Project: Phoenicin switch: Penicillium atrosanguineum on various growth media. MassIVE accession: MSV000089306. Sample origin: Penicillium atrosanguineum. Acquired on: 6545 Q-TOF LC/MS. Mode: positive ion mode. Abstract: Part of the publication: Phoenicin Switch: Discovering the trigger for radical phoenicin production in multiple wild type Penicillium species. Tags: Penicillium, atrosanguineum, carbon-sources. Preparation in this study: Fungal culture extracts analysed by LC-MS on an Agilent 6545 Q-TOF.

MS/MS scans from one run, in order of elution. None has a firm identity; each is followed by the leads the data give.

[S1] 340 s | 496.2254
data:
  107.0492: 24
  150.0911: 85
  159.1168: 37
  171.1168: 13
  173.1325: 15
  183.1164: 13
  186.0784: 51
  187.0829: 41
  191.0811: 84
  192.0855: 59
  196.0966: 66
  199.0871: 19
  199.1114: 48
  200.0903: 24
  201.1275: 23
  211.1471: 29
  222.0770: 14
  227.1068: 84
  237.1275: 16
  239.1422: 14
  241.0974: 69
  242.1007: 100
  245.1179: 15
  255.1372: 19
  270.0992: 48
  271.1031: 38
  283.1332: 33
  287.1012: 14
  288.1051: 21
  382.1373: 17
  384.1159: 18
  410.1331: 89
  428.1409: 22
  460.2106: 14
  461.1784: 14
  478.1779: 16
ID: By mass alone: 173.1325 C13H17+, 171.1168 C13H15+, 159.1168 C12H15+.

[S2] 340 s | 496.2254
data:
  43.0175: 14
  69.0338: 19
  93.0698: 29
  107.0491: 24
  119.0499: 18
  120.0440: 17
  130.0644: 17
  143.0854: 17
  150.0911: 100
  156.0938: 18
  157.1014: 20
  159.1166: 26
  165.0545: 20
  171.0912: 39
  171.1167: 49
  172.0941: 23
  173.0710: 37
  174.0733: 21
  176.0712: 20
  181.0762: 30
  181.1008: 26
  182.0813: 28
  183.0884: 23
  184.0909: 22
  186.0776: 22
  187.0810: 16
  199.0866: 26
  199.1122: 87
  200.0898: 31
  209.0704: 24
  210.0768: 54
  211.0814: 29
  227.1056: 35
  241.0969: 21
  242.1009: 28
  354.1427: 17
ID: By mass alone: 171.1167 C13H15+, 171.0912 C11H11N2+, 159.1166 C12H15+, 157.1014 C12H13+, 143.0854 C11H11+, 130.0644 C9H8N+, 93.0698 C7H9+, 69.0338 C4H5O+. Often a marker: 130.0644 (indole methylene); isomers are possible.

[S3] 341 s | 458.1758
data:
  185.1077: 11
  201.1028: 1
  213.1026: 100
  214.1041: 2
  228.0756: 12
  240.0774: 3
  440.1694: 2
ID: Candidate ion formulas, none certain: C19H28N3O10+ 0.39.

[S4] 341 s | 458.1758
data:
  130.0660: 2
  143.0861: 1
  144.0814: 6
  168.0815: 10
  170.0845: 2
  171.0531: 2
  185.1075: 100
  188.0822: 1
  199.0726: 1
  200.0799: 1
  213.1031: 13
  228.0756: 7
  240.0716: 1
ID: By mass alone: 144.0814 C10H10N+. Candidate ion formulas, none certain: C19H28N3O10+ 0.17.

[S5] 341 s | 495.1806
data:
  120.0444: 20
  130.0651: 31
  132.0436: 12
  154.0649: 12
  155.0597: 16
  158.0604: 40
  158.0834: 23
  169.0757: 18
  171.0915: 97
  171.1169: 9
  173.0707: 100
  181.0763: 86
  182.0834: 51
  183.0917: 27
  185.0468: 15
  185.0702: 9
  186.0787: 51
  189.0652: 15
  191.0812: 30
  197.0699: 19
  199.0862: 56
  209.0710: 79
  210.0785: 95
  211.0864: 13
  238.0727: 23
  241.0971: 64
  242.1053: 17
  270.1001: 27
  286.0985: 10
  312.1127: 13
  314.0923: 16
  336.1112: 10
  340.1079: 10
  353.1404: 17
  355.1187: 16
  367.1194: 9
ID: By mass alone: 171.1169 C13H15+, 130.0651 C9H8N+. Often a marker: 130.0651 (indole methylene); isomers are possible. Candidate ion formulas, none certain: C19H31N2O13+ 0.18.

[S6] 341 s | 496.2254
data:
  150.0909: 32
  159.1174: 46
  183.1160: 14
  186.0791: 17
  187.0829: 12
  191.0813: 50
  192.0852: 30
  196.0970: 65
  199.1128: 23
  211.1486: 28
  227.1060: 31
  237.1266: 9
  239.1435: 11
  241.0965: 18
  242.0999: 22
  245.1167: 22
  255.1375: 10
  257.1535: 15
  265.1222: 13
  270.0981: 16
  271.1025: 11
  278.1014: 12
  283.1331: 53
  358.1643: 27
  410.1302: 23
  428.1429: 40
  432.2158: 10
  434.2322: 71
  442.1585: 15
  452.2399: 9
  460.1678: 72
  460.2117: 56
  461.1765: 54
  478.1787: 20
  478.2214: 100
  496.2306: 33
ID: By mass alone: 159.1174 C12H15+.

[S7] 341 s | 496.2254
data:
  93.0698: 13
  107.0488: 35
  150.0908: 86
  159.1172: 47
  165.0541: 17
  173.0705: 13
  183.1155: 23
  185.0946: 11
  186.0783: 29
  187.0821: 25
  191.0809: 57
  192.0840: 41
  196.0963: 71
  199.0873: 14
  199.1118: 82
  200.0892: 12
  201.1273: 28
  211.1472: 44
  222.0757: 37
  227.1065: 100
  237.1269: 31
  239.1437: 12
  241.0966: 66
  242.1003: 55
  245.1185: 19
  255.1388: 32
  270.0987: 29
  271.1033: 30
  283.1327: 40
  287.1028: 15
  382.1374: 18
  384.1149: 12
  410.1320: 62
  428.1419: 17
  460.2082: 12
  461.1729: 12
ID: By mass alone: 159.1172 C12H15+, 93.0698 C7H9+. Candidate ion formulas, none certain: C27H34N3O4S+ 0.09.

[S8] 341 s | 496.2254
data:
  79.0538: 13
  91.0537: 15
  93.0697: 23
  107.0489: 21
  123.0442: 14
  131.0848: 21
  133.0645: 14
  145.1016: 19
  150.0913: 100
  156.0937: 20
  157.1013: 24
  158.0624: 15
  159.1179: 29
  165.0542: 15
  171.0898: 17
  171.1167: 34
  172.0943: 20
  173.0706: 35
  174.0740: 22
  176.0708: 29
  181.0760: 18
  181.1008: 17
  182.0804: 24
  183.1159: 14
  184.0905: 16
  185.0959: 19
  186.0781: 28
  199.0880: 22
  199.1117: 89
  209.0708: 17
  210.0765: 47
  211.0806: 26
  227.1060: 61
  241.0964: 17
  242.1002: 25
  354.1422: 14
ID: By mass alone: 171.1167 C13H15+, 157.1013 C12H13+, 145.1016 C11H13+, 131.0848 C10H11+, 123.0442 C7H7O2+, 93.0697 C7H9+, 91.0537 C7H7+, 79.0538 C6H7+. Often a marker: 91.0537 (benzyl or tropylium); isomers are possible.

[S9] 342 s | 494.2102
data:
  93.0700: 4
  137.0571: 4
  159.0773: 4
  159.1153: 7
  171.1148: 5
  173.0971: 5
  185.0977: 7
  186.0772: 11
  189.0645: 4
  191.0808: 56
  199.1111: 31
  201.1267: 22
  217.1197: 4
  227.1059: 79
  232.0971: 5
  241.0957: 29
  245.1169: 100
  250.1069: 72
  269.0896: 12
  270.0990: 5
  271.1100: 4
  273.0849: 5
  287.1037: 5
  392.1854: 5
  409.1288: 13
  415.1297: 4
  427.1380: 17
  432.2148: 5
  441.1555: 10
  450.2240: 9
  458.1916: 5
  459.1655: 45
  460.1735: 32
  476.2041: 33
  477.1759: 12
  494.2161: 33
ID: Likely calcium adduct ion: CaC17H39N2O10Na+. (p = 0.60)

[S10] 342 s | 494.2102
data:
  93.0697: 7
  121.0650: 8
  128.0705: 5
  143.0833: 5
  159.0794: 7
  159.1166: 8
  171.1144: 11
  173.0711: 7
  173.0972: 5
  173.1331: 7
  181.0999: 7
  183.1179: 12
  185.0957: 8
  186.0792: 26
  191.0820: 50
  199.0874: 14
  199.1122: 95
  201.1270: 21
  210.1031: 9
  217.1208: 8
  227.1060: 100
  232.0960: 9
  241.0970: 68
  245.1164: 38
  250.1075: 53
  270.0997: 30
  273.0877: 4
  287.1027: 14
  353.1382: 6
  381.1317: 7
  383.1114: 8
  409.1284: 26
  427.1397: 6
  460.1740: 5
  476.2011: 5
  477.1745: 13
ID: Likely calcium adduct ion: CaC17H39N2O10Na+. (p = 0.62)

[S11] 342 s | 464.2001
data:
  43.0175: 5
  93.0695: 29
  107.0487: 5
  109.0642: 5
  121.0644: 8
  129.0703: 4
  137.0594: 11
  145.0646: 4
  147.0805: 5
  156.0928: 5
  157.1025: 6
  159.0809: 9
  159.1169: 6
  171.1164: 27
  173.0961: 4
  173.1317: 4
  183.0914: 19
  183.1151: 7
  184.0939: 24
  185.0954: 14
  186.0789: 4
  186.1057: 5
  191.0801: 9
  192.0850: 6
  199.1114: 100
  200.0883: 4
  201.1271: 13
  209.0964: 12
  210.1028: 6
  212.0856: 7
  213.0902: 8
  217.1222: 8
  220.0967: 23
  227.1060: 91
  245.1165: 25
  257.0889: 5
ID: By mass alone: 171.1164 C13H15+, 159.1169 C12H15+, 93.0695 C7H9+, 43.0175 C2H3O+.

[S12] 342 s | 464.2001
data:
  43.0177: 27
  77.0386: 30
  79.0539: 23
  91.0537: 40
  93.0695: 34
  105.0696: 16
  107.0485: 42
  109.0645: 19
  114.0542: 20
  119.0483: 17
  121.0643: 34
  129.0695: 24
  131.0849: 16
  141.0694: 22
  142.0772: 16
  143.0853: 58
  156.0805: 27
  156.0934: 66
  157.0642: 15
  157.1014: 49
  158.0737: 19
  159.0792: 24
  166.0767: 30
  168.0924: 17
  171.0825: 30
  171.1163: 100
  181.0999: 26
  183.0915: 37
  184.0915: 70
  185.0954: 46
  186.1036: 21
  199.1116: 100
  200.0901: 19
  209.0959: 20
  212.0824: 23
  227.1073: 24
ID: By mass alone: 171.1163 C13H15+, 157.1014 C12H13+, 156.0805 C11H10N+, 143.0853 C11H11+, 93.0695 C7H9+, 91.0537 C7H7+, 77.0386 C6H5+, 43.0177 C2H3O+. Often a marker: 91.0537 (benzyl or tropylium); isomers are possible. Candidate ion formulas, none certain: C26H30N3O3S+ 0.13.

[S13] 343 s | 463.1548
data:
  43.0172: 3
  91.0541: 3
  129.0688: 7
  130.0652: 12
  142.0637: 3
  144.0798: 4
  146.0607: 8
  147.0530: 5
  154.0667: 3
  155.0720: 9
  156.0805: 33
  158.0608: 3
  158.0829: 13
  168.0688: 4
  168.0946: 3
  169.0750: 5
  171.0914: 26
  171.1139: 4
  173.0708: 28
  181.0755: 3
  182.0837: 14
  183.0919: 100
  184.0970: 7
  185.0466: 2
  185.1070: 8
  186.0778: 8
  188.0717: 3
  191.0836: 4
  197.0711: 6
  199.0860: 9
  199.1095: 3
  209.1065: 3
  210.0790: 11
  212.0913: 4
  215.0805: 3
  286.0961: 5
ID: By mass alone: 171.0914 C11H11N2+, 156.0805 C11H10N+, 130.0652 C9H8N+. Candidate ion formulas, none certain: C18H27N2O12+ 0.30.

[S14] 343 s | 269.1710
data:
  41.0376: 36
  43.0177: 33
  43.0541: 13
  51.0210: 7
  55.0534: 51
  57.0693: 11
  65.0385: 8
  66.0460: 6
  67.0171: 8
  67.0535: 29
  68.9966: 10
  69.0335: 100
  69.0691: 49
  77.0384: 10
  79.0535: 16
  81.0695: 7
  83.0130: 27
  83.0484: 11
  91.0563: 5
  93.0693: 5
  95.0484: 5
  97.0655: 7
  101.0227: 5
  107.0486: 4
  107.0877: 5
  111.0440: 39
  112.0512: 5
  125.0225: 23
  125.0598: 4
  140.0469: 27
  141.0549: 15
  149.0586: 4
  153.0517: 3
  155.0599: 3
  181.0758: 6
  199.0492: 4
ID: By mass alone: 69.0691 C5H9+, 67.0535 C5H7+, 65.0385 C5H5+, 57.0693 C4H9+, 55.0534 C4H7+, 43.0541 C3H7+, 43.0177 C2H3O+, 41.0376 C3H5+.

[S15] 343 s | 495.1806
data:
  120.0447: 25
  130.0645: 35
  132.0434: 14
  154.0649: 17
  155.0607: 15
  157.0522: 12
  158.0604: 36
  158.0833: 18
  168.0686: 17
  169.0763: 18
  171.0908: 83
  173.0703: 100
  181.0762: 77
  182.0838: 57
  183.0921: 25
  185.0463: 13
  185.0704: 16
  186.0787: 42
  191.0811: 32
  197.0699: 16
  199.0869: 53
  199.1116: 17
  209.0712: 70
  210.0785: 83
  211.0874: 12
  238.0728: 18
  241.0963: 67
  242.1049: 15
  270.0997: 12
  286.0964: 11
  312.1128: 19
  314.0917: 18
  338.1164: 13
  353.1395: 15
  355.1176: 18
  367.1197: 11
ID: By mass alone: 171.0908 C11H11N2+, 130.0645 C9H8N+. Often a marker: 130.0645 (indole methylene); isomers are possible.

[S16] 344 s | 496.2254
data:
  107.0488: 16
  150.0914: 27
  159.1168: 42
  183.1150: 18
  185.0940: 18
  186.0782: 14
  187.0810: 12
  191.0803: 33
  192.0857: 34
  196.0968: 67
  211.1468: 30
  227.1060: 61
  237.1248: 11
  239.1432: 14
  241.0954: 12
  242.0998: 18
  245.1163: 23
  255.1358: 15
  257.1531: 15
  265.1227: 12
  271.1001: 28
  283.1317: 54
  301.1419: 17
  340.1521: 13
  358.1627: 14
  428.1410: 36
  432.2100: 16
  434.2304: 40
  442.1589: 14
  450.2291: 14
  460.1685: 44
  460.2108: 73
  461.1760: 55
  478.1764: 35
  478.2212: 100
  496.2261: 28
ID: Mass differences fit CH2O2 + H2O to 432.2100. By mass alone: 159.1168 C12H15+.
